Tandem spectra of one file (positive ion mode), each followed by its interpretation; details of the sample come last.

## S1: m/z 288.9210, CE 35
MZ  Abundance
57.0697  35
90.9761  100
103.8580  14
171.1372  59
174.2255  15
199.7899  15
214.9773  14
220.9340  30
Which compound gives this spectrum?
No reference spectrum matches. No confident formula. tR 597 s.

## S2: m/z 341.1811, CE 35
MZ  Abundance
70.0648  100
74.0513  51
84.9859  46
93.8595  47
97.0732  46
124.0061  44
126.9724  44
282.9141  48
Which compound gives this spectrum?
Ion formula C15H25N4O5+; adduct and structure open. A better scan would help confirm this. Some main peaks are unassigned, so the spectrum may be mixed. tR 598 s.

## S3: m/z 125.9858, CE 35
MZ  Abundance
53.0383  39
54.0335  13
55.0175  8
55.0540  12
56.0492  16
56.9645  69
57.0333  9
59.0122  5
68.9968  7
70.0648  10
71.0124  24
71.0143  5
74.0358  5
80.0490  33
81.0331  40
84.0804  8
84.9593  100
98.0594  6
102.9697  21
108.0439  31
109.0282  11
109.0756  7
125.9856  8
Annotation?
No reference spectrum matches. No confident formula. The spectrum may be mixed. tR 598 s.

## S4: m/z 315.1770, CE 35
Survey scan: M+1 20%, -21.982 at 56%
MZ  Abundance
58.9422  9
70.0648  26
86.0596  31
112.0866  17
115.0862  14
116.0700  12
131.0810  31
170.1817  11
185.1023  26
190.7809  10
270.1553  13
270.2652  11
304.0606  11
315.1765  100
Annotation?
Likely formula C12H22N6O4 ([M+H]+, ion C12H23N6O4+). Likely class: Carboxylic acids and derivatives. tR 599 s.
Peak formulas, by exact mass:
70.0648 C4H8N+
86.0596 C4H8NO+
112.0866 C5H10N3+
115.0862 C5H11N2O+
116.0700 C5H10NO2+
131.0810 C5H11N2O2+
185.1023 C7H13N4O2+
270.1553 C11H20N5O3+ (CH3NO lost)
315.1765 C12H23N6O4+ (precursor)
Chance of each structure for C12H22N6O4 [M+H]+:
N=C(N)NCCCC(NC=O)C(=O)N1CC(O)CC1C(N)=O (in silico), p=0.20
not listed, p=0.80

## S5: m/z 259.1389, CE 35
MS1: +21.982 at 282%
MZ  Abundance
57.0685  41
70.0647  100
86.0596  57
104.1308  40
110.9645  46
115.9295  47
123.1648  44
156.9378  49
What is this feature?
Ion formula C10H19N4O4+; adduct and structure open. A better scan would help confirm this. Some main peaks are unassigned, so the spectrum may be mixed. tR 599 s.

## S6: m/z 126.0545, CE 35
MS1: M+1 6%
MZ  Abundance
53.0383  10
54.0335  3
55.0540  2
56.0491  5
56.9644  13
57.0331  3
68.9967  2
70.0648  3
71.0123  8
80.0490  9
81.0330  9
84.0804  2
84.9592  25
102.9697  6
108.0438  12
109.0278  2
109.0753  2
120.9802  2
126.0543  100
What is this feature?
Likely formula C6H7NO2 ([M+H]+, ion C6H8NO2+). tR 599 s.
Peak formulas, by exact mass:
53.0383 C4H5+ (C2H3NO2 lost)
54.0335 C3H4N+ (C3H4O2 lost)
55.0540 C4H7+ (C2HNO2 lost)
56.0491 C3H6N+ (C3H2O2 lost)
57.0331 C3H5O+ (C3H3NO lost)
68.9967 C3HO2+ (C3H7N lost)
70.0648 C4H8N+ (C2O2 lost)
71.0123 C3H3O2+ (C3H5N lost)
80.0490 C5H6N+ (CH2O2 lost)
81.0330 C5H5O+ (CH3NO lost)
108.0438 C6H6NO+ (H2O lost)
109.0278 C6H5O2+ (NH3 lost)
126.0543 C6H8NO2+ (precursor)
Chance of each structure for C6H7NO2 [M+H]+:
7-methyl-4H-1,4-oxazepin-5-one, CC1=CC(=O)NC=CO1, p=0.09
2-methyl-4H-1,4-oxazepin-5-one, CC1=CNC(=O)C=CO1, p=0.06
Cc1occc(=O)c1N (in silico), p=0.04
2-methyl-1,4-oxazepin-6-ol, CC1=CN=CC(O)=CO1, p=0.03
Cc1c(N)occc1=O (in silico), p=0.03
not listed, p=0.75

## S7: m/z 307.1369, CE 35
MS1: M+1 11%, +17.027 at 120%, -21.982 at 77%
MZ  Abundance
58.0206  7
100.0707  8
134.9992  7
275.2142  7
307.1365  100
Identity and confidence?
Ion formula probably C12H20N4NaO4+. A better scan would help confirm this. tR 600 s.

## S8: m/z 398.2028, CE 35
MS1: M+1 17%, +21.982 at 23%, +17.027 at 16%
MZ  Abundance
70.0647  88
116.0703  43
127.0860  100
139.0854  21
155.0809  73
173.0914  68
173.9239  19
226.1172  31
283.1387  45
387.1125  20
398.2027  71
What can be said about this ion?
Likely CC(NC(=O)C1CCCN1C(=O)CN)C(=O)NCC(=O)N1CCCC1C(=O)O or a close isomer (C17H27N5O6, [M+H]+). tR 601 s.
Peak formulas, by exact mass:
70.0647 C4H8N+
116.0703 C5H10NO2+
127.0860 C6H11N2O+
139.0854 C7H11N2O+
155.0809 C7H11N2O2+
173.0914 C7H13N2O3+
226.1172 C10H16N3O3+
283.1387 C12H19N4O4+
398.2027 C17H28N5O6+ (precursor)
Chance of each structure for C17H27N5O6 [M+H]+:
CC(NC(=O)C1CCCN1C(=O)CN)C(=O)NCC(=O)N1CCCC1C(=O)O, p=0.78
not listed, p=0.22

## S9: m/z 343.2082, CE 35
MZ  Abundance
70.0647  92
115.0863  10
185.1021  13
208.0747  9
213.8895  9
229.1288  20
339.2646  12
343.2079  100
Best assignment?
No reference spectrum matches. No confident formula. tR 601 s.

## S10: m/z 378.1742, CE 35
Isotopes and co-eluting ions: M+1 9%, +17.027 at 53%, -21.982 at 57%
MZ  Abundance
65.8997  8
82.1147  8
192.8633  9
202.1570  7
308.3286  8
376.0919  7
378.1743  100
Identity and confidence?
Ion formula probably C15H25N5NaO5+. This ion alone may not settle the call. tR 602 s.

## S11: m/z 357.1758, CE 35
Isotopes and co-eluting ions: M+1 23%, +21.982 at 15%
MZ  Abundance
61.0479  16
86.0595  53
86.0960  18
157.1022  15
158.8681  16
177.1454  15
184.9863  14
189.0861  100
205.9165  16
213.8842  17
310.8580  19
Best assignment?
Likely formula C15H24N4O6 ([M+H]+, ion C15H25N4O6+). A better scan would help confirm this. tR 602 s.
Peak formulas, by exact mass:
86.0595 C4H8NO+
86.0960 C5H12N+
189.0861 C7H13N2O4+
Chance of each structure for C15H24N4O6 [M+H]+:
CC(NC(=O)C1CCCN1C(=O)CNC(=O)C1CC(O)CN1)C(=O)O (in silico), p=0.16
not listed, p=0.84

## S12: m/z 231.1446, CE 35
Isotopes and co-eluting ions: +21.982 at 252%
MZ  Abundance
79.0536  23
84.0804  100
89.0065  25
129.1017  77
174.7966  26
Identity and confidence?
Likely formula C9H18N4O3 ([M+H]+, ion C9H19N4O3+). A better scan would help confirm this. tR 602 s.
Peak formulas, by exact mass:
79.0536 C6H7+
84.0804 C5H10N+
129.1017 C6H13N2O+

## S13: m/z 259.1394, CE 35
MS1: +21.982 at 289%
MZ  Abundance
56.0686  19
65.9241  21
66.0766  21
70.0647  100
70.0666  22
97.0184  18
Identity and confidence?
Ion formula C10H19N4O4+; adduct and structure open. A better scan would help confirm this. tR 602 s.

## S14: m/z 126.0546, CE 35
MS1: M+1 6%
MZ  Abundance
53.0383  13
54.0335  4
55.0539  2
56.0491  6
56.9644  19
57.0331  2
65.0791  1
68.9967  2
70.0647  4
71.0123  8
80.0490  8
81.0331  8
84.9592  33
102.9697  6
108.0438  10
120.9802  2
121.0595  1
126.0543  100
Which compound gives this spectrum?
Likely formula C6H7NO2 ([M+H]+, ion C6H8NO2+). tR 602 s.
Peak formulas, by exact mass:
53.0383 C4H5+ (C2H3NO2 lost)
54.0335 C3H4N+ (C3H4O2 lost)
55.0539 C4H7+ (C2HNO2 lost)
56.0491 C3H6N+ (C3H2O2 lost)
57.0331 C3H5O+ (C3H3NO lost)
68.9967 C3HO2+ (C3H7N lost)
70.0647 C4H8N+ (C2O2 lost)
71.0123 C3H3O2+ (C3H5N lost)
80.0490 C5H6N+ (CH2O2 lost)
81.0331 C5H5O+ (CH3NO lost)
108.0438 C6H6NO+ (H2O lost)
126.0543 C6H8NO2+ (precursor)
Chance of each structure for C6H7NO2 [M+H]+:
7-methyl-4H-1,4-oxazepin-5-one, CC1=CC(=O)NC=CO1, p=0.09
2-methyl-4H-1,4-oxazepin-5-one, CC1=CNC(=O)C=CO1, p=0.06
Cc1occc(=O)c1N (in silico), p=0.04
2-methyl-1,4-oxazepin-6-ol, CC1=CN=CC(O)=CO1, p=0.03
Cc1c(N)occc1=O (in silico), p=0.03
not listed, p=0.75

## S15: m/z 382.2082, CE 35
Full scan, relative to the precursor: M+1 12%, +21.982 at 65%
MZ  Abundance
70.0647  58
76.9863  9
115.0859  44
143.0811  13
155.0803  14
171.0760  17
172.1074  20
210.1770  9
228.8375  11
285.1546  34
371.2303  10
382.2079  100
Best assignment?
Likely formula C17H27N5O5 ([M+H]+, ion C17H28N5O5+). tR 603 s.
Peak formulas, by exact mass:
70.0647 C4H8N+
76.9863 CHO4+
115.0859 C5H11N2O+
143.0811 C6H11N2O2+
155.0803 C7H11N2O2+
171.0760 C7H11N2O3+
172.1074 C7H14N3O2+
285.1546 C12H21N4O4+ (C5H7NO lost)
382.2079 C17H28N5O5+ (precursor)
Chance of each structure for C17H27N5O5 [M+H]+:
NC(=O)C1CCCN1C(=O)CNC(=O)C1CC(O)CN1C(=O)C1CCCN1 (in silico), p=0.16
not listed, p=0.84

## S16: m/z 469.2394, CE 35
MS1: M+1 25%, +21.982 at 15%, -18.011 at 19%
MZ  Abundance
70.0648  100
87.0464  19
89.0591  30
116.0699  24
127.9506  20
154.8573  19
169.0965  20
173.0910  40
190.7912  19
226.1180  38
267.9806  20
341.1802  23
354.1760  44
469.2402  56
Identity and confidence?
Ion formula probably C20H33N6O7+. tR 603 s.
Peak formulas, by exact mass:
70.0648 C4H8N+
89.0591 C4H9O2+
116.0699 C5H10NO2+
169.0965 C8H13N2O2+
173.0910 C7H13N2O3+
226.1180 C10H16N3O3+
341.1802 C15H25N4O5+
354.1760 C15H24N5O5+
469.2402 C20H33N6O7+ (precursor)
Chance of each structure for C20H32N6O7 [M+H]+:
CC(NC(=O)C1CCCN1)C(=O)NCC(=O)N1CCCC1C(=O)NC(C)C(=O)NCC(=O)O, p=0.05
CC(NC(=O)CNC(=O)C1CCCN1C(=O)C(C)NC(=O)CN)C(=O)N1CCCC1C(=O)O, p=0.04
CC(N)C(=O)NCC(=O)N1CCCC1C(=O)NCC(=O)NC(C)C(=O)N1CCCC1C(=O)O (in silico), p=0.03
not listed, p=0.88

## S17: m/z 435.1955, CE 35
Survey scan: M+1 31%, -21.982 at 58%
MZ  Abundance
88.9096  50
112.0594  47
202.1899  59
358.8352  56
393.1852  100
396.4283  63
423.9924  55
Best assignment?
Ion formula probably C17H28N6NaO6+. This ion alone may not settle the call. Some main peaks are unassigned, so the spectrum may be mixed. tR 603 s.

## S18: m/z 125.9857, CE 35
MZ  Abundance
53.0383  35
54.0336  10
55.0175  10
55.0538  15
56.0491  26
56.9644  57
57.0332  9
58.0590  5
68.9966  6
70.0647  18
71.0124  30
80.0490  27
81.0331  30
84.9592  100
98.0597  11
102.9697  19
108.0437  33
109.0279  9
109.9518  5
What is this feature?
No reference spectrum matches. No confident formula. The spectrum may be mixed. tR 604 s.

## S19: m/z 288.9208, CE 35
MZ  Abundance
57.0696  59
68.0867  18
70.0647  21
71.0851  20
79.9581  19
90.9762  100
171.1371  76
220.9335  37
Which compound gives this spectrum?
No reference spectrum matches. No confident formula. The spectrum may be mixed. tR 604 s.

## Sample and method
Sample origin: Homo sapiens
Acquired on: Obitrap ID-X Tribrid
Clinical group: deceased body donor
Method: HILIC, positive ESI, metabolomics
Time: 2-10 days (fresh, pre-placement)
Material: tibial bone
Decomposition stage: Fresh
Dataset: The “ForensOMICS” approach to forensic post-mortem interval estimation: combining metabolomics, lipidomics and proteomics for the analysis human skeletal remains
